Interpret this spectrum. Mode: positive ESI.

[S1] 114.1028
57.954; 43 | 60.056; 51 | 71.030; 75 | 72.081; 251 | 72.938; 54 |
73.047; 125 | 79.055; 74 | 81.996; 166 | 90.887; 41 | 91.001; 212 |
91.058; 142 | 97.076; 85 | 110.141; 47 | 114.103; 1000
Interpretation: Ion formula probably C5H12N3+. It comes off at 964 s.

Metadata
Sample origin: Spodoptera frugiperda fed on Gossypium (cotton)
Instrument: Q Exactive
Preparation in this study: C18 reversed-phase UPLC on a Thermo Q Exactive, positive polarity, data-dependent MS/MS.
Material: larval faeces
Method: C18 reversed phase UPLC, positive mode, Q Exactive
Data set: Massive Cotton pos gutcontent faeces
Repository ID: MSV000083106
